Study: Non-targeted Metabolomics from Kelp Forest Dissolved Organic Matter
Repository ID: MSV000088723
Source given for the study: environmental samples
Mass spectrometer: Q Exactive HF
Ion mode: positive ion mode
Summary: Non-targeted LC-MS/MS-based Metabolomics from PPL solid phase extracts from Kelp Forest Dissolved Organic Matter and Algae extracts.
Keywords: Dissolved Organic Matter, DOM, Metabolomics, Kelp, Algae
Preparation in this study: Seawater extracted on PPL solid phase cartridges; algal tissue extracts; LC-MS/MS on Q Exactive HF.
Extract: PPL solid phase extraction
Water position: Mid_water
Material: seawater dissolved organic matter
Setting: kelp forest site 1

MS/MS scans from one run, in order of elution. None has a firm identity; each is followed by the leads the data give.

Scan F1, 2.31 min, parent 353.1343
74.0970 | 48 "C4H12N+"
157.1013 | 22 "C12H13+"
159.0805 | 25 "C11H11O+"
173.0955 | 25
175.0754 | 30 "C11H11O2+"
187.0752 | 26 "C12H11O2+"
189.0912 | 21 "C12H13O2+"
201.0910 | 32 "C13H13O2+"
217.0989 | 26
243.1028 | 22 "C15H15O3+"
261.0854 | 22 "C10H15NO7+•"
261.1156 | 24
271.0967 | 24
275.1001 | 27 "C11H17NO7+•"
289.1135 | 37
292.0820 | 52 "C14H14NO6+ (loss of C2H7NO)"
307.1272 | 36
317.1113 | 35
321.1079 | 22
335.1228 | 100
335.1615 | 28
353.1311 | 84
ID: Best ion formula, uncertain: C16H21N2O7+. This spectrum alone may not be enough to confirm it. Estimated probability 0.71.

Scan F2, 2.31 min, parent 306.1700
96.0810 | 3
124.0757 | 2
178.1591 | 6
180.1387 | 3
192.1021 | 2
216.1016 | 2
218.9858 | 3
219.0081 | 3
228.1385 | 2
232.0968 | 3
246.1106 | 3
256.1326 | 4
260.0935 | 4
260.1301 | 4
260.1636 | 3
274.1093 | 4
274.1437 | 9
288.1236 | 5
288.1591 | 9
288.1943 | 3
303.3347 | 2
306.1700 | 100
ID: Composition C17H24NO4+; not identified further.

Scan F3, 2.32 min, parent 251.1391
59.0499 | 8 "C3H7O+"
105.0705 | 10 "C8H9+"
131.0858 | 10 "C10H11+"
135.0805 | 13 "C9H11O+"
145.0650 | 9 "C10H9O+"
145.1008 | 8 "C11H13+"
147.0807 | 8 "C10H11O+"
150.0776 | 57
159.0806 | 10 "C11H11O+ (loss of C2H8N2O2)"
163.0754 | 13 "C10H11O2+ (loss of C3H8N2O)"
164.0709 | 11 "C9H10NO2+ (loss of C4H9NO)"
177.0913 | 12 "C11H13O2+ (loss of C2H6N2O)"
178.0866 | 8 "C10H12NO2+ (loss of C3H7NO)"
188.1073 | 8 "C12H14NO+ (loss of CH5NO2)"
191.1209 | 18
205.0870 | 11 "C12H13O3+ (loss of CH6N2)"
206.1178 | 8 "C12H16NO2+ (loss of CH3NO)"
215.0338 | 10
219.1132 | 59 "C12H15N2O2+ (loss of CH4O)"
233.0911 | 12
233.1286 | 19 "C13H17N2O2+ (loss of H2O)"
251.1393 | 100 "C13H19N2O3+ precursor"
ID: Best ion formula, uncertain: C13H19N2O3+. Estimated probability 0.89.

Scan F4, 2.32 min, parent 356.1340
57.0706 | 11 "C4H9+"
74.0971 | 100 "C4H12N+"
98.0603 | 8 "C5H8NO+"
101.0601 | 8 "C5H9O2+"
124.0761 | 6 "C7H10NO+"
147.0812 | 8 "C10H11O+"
159.0807 | 7 "C11H11O+"
175.0757 | 7 "C11H11O2+"
178.0868 | 9 "C10H12NO2+"
182.1176 | 6 "C10H16NO2+"
188.8956 | 7
189.0919 | 7 "C12H13O2+"
194.0806 | 6
248.1318 | 7
255.9092 | 6
264.1246 | 7 "C14H18NO4+ (loss of C2H4O4)"
275.0910 | 8
278.1009 | 11
282.0994 | 6
292.1190 | 8 "C15H18NO5+ (loss of CH2O2 + H2O)"
320.1125 | 8
320.1509 | 8
ID: Best ion formula, uncertain: C16H22NO8+. Estimated probability 0.56.

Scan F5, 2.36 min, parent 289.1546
86.0968 | 5 "C5H12N+"
176.0918 | 6
229.1345 | 19 "C14H17N2O+ (loss of C2H4O2)"
242.1041 | 4
257.1284 | 100 "C15H17N2O2+ (loss of CH4O)"
289.1551 | 33 "C16H21N2O3+ precursor"
ID: [M+H]+ of C16H20N2O3; best candidate, uncertain: COC(=O)c1ccc(C)cc1C1=NC(C)(C(C)C)C(=O)N1. Estimated probability 0.59.
Structure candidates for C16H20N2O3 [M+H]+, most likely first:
COC(=O)c1ccc(C)cc1C1=NC(C)(C(C)C)C(=O)N1 0.59
Imazamethabenz methyl (meta), COC(=O)c1cc(C)ccc1C1=NC(C)(C(C)C)C(=O)N1 0.16
Rollipyrrole, C=CC1=C(C)C(=O)NC1(C=C1NC(=O)C(CC)=C1C)OC 0.06
CCC1=C(C)C(=O)NC1=Cc1[nH]c(C)c(C(=O)OC)c1C 0.04
not listed 0.15

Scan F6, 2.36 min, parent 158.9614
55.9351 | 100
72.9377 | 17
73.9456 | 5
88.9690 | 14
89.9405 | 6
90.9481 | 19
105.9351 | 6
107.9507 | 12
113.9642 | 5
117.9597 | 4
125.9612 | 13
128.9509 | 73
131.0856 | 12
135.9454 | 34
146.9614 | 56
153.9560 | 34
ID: Reads as inorganic or metal-containing ion. Estimated probability 0.80.

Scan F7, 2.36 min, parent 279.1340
105.0708 | 8 "C8H9+"
119.0861 | 7 "C9H11+"
121.0656 | 7 "C8H9O+"
131.0856 | 6 "C10H11+"
133.1017 | 6 "C10H13+"
135.0811 | 7 "C9H11O+"
159.0811 | 9 "C11H11O+"
173.0605 | 7 "C11H9O2+"
173.0969 | 9 "C12H13O+"
187.0759 | 7 "C12H11O2+ (loss of C2H8N2O2)"
187.1125 | 8 "C13H15O+ (loss of CH4N2O3)"
191.0699 | 6 "C11H11O3+ (loss of C3H8N2O)"
218.8616 | 8
229.0970 | 13 "C13H13N2O2+ (loss of CH6O2)"
233.0834 | 9
233.1260 | 10
234.1134 | 7 "C13H16NO3+ (loss of CH3NO)"
247.1089 | 20 "C13H15N2O3+ (loss of CH4O)"
247.1412 | 15
261.1239 | 34 "C14H17N2O3+ (loss of H2O)"
261.1602 | 13
279.1346 | 100 "C14H19N2O4+ precursor"
ID: Best ion formula, uncertain: C14H19N2O4+. Estimated probability 0.90.

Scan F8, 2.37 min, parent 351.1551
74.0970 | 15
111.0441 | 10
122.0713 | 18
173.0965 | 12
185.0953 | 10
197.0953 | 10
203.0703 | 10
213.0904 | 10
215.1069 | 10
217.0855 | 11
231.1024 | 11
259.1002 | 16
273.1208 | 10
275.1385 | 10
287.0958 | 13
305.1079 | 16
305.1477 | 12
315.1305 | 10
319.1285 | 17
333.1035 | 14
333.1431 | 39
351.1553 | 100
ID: Best ion formula, uncertain: C17H23N2O6+.

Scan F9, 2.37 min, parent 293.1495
119.0856 | 3 "C9H11+"
120.0810 | 3 "C8H10N+"
124.0760 | 3 "C7H10NO+"
159.0803 | 4 "C11H11O+"
163.0872 | 6 "C9H11N2O+"
187.0755 | 3 "C12H11O2+"
201.0913 | 4 "C13H13O2+ (loss of C2H8N2O2)"
211.1558 | 3
215.1166 | 4
217.1335 | 3 "C13H17N2O+ (loss of C2H4O3)"
231.1141 | 6 "C13H15N2O2+ (loss of C2H6O2)"
231.1490 | 4 "C14H19N2O+ (loss of CH2O3)"
233.1281 | 8 "C13H17N2O2+ (loss of C2H4O2)"
243.1124 | 5
247.1041 | 4
247.1438 | 4
249.1605 | 4 "C14H21N2O2+ (loss of CO2)"
261.1236 | 20 "C14H17N2O3+ (loss of CH4O)"
265.1549 | 4 "C14H21N2O3+ (loss of CO)"
275.1017 | 10
275.1389 | 28 "C15H19N2O3+ (loss of H2O)"
293.1504 | 100 "C15H21N2O4+ precursor"
ID: C15H21N2O4+; most likely C15H20N2O4 as [M+H]+. No structure assigned. Estimated probability 0.80.

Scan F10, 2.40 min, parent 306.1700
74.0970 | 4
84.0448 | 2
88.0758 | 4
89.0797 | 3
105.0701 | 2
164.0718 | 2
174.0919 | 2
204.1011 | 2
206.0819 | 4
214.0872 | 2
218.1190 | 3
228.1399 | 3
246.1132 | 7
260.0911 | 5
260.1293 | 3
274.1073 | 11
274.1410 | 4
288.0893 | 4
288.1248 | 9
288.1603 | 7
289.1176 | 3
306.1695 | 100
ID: Best ion formula, uncertain: C17H24NO4+.

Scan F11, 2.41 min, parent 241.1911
58.0658 | 24 "C3H8N+"
79.0547 | 3 "C6H7+"
81.0706 | 5 "C6H9+"
84.0814 | 7 "C5H10N+"
85.0891 | 10
86.0968 | 4 "C5H12N+"
93.0704 | 13 "C7H9+"
95.0859 | 11 "C7H11+"
98.0966 | 3 "C6H12N+"
105.0703 | 4 "C8H9+"
107.0859 | 11 "C8H11+"
109.0651 | 3 "C7H9O+"
121.0651 | 5 "C8H9O+"
121.1012 | 3 "C9H13+"
133.1013 | 9 "C10H13+"
135.0806 | 3
135.1170 | 8 "C10H15+"
151.1116 | 3 "C10H15O+ (loss of C3H10N2O)"
161.0962 | 9
178.1227 | 4 "C11H16NO+ (loss of C2H9NO)"
196.1698 | 12 "C12H22NO+ (loss of CH3NO)"
241.1910 | 100 "C13H25N2O2+ precursor"
ID: Best ion formula, uncertain: C13H25N2O2+. Another ion of the same compound would help confirm this. Estimated probability 0.75.

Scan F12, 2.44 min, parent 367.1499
74.0971 | 80 "C4H12N+"
99.0445 | 35 "C5H7O2+"
145.1015 | 35 "C11H13+"
163.0753 | 40 "C10H11O2+"
173.0965 | 51 "C12H13O+"
185.0964 | 36 "C13H13O+"
199.1121 | 40 "C14H15O+"
201.0915 | 51 "C13H13O2+"
203.1063 | 36 "C13H15O2+"
217.0853 | 34
229.0860 | 35 "C14H13O3+"
257.0825 | 45 "C15H13O4+"
289.1173 | 43 "C12H19NO7+•"
303.0878 | 51 "C16H15O6+ (loss of CH8N2O)"
303.1276 | 53
321.0999 | 35
321.1413 | 41
331.1235 | 37
335.1254 | 54 "C16H19N2O6+ (loss of CH4O)"
349.0933 | 33
349.1393 | 92
367.1459 | 100
ID: Best ion formula, uncertain: C17H23N2O7+. Estimated probability 0.60.

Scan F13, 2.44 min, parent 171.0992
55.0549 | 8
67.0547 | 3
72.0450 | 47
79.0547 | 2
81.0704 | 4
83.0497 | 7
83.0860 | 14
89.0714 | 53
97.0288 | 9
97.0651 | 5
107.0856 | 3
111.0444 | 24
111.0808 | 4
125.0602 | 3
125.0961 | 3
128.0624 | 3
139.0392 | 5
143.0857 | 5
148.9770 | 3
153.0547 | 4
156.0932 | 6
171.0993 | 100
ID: Low-mass fragments fit 125.0602 C7H9O2+, 111.0444 C6H7O2+, 97.0651 C6H9O+, 97.0288 C5H5O2+.

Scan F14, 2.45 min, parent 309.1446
120.0806 | 23 "C8H10N+"
124.0762 | 16 "C7H10NO+"
131.0860 | 12 "C10H11+"
133.0649 | 13 "C9H9O+"
138.0917 | 11 "C8H12NO+"
147.0806 | 16 "C10H11O+"
159.0806 | 13 "C11H11O+"
162.0911 | 17 "C10H12NO+"
175.0748 | 24
189.0891 | 14
190.0864 | 12 "C11H12NO2+"
203.0680 | 18
217.0867 | 12 "C13H13O3+ (loss of C2H8N2O2)"
218.0816 | 13 "C12H12NO3+ (loss of C3H9NO2)"
231.1141 | 27 "C13H15N2O2+ (loss of C2H6O3)"
246.0746 | 18
263.1006 | 13
263.1376 | 21
277.1178 | 34
291.0967 | 45
291.1339 | 42 "C15H19N2O4+ (loss of H2O)"
309.1449 | 100 "C15H21N2O5+ precursor"
ID: Best ion formula, uncertain: C15H21N2O5+. Estimated probability 0.76.

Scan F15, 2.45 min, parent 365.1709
74.0969 | 13 "C4H12N+"
83.0497 | 9 "C5H7O+"
145.1007 | 7 "C11H13+"
147.0804 | 7 "C10H11O+"
173.0962 | 8 "C12H13O+"
185.0954 | 9
213.0908 | 9 "C14H13O2+"
218.2487 | 12
227.1067 | 9 "C15H15O2+"
255.1046 | 7
259.1004 | 11
273.1153 | 10
301.1099 | 16
305.1119 | 7
305.1487 | 7
315.1337 | 7
319.1273 | 13
329.1093 | 8
333.1446 | 68 "C17H21N2O5+ (loss of CH4O)"
347.1190 | 25
347.1604 | 12 "C18H23N2O5+ (loss of H2O)"
365.1697 | 100 "C18H25N2O6+ precursor"
ID: Best ion formula, uncertain: C18H25N2O6+. A better scan would help confirm this. Estimated probability 0.83.
